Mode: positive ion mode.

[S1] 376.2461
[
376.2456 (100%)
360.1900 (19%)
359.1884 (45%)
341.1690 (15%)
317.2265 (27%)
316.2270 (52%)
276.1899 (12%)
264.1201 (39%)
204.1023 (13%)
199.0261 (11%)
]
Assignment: Best ion formula, uncertain: C20H35NNaO4+. A better scan would help confirm this. It comes off at 451 s.

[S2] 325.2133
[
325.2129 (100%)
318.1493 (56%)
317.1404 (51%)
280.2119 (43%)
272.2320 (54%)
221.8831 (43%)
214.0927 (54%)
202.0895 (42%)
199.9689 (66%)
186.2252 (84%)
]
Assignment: The ion is C20H30NaO2+. This ion alone may not settle the call. Much of the strong signal is not assigned to this ion. It comes off at 452 s.

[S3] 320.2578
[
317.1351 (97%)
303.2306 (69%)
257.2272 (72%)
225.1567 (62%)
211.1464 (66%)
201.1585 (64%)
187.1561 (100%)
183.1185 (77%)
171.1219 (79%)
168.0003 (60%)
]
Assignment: The ion is C20H34NO2+. Much of the strong signal is not assigned to this ion. It comes off at 453 s.

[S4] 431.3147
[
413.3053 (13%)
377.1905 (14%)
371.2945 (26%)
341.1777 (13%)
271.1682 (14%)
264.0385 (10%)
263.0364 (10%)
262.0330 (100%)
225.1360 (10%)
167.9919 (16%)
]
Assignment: The ion is C27H43O4+. A better scan would help confirm this. Much of the strong signal is not assigned to this ion. It comes off at 453 s.

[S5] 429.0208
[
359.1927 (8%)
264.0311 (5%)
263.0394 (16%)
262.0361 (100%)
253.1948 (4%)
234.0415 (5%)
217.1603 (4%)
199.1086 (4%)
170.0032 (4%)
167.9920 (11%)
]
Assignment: Candidate ion formulas, none certain: C10H15N4O11P2+ 0.44. It comes off at 454 s.

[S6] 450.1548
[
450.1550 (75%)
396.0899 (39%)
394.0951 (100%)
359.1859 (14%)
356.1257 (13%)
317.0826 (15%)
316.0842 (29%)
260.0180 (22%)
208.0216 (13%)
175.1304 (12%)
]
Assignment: Best ion formula, uncertain: C26H28NO2S2+. A better scan would help confirm this. It comes off at 457 s.

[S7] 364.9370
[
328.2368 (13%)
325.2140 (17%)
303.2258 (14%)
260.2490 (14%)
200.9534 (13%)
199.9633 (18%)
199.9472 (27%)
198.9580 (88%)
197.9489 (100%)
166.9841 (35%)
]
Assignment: Reads as inorganic or metal-containing ion. (p = 0.80). It comes off at 459 s.

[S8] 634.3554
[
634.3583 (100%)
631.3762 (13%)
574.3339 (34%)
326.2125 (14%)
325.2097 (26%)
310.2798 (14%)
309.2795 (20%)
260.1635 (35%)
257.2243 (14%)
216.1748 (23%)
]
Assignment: Best ion formula, uncertain: C30H48N7O8+. This spectrum alone may not be enough to confirm it. (p = 0.52). It comes off at 459 s.
Peak assignments: 634.3583: precursor; 574.3339: C28H44N7O6+ (C2H4O2 lost); 326.2125: C21H28NO2+; 309.2795: C20H37O2+; 260.1635: C16H22NO2+; 216.1748: C15H22N+

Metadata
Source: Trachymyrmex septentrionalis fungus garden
Mass spectrometer: maXis
Method: C18 reversed phase, ESI, maXis Q-TOF
Extract: dichloromethane/methanol
Material: fungus garden
Project: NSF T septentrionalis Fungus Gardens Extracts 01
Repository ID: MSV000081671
